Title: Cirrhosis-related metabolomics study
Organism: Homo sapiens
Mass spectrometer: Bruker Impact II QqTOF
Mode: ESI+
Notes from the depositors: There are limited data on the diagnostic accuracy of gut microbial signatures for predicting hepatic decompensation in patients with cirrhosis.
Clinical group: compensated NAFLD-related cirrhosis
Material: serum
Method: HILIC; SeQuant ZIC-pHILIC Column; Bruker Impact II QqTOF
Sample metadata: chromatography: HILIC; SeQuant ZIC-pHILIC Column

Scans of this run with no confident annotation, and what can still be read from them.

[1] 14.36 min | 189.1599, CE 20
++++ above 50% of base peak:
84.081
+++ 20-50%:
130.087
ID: Composition C9H21N2O2+; not identified further. Likely class: Carboxylic acids and derivatives. (p = 1.00).
Peaks: 84.081 C5H10N+; 130.087 C6H12NO2+

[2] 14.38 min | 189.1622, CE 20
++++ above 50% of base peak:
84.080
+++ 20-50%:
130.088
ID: Composition C9H21N2O2+; not identified further. Likely class: Carboxylic acids and derivatives. A better scan would help confirm this. (p = 0.98).
Peaks: 84.080 C5H10N+; 130.088 C6H12NO2+

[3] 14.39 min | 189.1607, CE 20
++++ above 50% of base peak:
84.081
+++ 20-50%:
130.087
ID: Composition C9H21N2O2+; not identified further. Likely class: Carboxylic acids and derivatives. (p = 1.00).
Peaks: 84.081 C5H10N+; 130.087 C6H12NO2+

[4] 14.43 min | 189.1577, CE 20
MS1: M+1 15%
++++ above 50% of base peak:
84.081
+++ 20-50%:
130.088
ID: Composition C9H21N2O2+; not identified further. Likely class: Carboxylic acids and derivatives. (p = 1.00).
Peaks: 84.081 C5H10N+; 130.088 C6H12NO2+

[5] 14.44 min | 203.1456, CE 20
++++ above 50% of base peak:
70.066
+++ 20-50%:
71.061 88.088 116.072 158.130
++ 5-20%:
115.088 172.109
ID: Unassigned.

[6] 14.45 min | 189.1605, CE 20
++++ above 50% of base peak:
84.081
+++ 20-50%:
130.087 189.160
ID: Composition C9H21N2O2+; not identified further. Likely class: Carboxylic acids and derivatives. (p = 1.00).
Peaks: 84.081 C5H10N+; 130.087 C6H12NO2+; 189.160 precursor

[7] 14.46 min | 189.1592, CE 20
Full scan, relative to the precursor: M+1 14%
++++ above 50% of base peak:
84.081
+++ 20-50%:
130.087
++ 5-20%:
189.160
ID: Composition C9H21N2O2+; not identified further. Likely class: Carboxylic acids and derivatives. (p = 1.00).
Peaks: 84.081 C5H10N+; 130.087 C6H12NO2+; 189.160 precursor

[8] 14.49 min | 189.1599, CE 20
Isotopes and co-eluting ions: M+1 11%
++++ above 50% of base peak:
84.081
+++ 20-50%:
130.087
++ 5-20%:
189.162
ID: Composition C9H21N2O2+; not identified further. Likely class: Carboxylic acids and derivatives. (p = 1.00).
Peaks: 84.081 C5H10N+; 130.087 C6H12NO2+; 189.162 precursor
